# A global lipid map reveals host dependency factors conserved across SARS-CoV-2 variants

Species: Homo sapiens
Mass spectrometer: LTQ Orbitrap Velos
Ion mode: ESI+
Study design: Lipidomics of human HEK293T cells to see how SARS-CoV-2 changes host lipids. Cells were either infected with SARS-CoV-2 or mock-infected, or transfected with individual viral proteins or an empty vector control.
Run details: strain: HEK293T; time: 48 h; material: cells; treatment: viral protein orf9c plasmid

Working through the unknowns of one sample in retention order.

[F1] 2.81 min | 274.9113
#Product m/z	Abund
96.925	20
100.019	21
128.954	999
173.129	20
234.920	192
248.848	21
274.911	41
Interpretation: Likely inorganic or metal-containing ion. Estimated probability 0.80.

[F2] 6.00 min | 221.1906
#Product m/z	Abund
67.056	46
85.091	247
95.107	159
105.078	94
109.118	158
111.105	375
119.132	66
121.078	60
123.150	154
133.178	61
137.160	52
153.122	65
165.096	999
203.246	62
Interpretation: Composition C15H25O+; not identified further. This scan alone may not settle the call. Much of the strong signal is not assigned to this ion.

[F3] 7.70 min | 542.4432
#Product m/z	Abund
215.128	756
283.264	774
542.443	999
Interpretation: Ion formula probably C31H60NO6+. Estimated probability 0.67.
Peak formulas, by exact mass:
  215.128 C11H19O4+
  283.264 C18H35O2+
  542.443 C31H60NO6+ (precursor)
Structure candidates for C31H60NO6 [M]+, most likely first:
  CCCCCCCCCCCCCCCC(=O)OCC[N+](C)(C)CCOC(=O)CCCCCCCC(=O)O (in silico): 15%
  not listed: 85%

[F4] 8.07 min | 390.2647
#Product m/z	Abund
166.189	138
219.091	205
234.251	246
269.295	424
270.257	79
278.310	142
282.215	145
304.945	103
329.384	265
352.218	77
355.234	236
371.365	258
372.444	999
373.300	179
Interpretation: Ion formula probably C23H36NO4+. Much of the strong signal is not assigned to this ion.

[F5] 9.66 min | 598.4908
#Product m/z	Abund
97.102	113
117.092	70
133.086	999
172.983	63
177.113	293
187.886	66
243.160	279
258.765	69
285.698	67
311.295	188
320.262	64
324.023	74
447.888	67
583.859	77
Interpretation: Ion formula probably C31H68NO9+. Estimated probability 0.51.
Peak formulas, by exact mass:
  97.102 C7H13+
  117.092 C6H13O2+
  243.160 C13H23O4+
  311.295 C20H39O2+
Structure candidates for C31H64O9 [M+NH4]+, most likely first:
  CCCCCCCCCCCCCCCOCCOCCOCCOCCOCCOCCOCCOCCO: 11%
  not listed: 89%

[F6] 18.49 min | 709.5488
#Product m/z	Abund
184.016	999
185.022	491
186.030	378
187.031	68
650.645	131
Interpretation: Formula candidates: C37H78N2O8P+, score 0.09. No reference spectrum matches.

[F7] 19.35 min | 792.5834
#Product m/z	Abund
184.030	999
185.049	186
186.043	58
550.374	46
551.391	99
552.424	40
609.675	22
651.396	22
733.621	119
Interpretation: Ion formula probably C46H81NO7P+. The selected precursor is its M+2 isotope peak. Estimated probability 0.67.

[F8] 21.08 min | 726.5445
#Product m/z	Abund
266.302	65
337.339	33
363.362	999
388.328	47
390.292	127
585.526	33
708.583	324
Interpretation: Ion formula probably C41H77NO7P+. Likely class: Glycerophospholipids. Estimated probability 0.65.
Peak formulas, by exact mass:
  363.362 C25H47O+
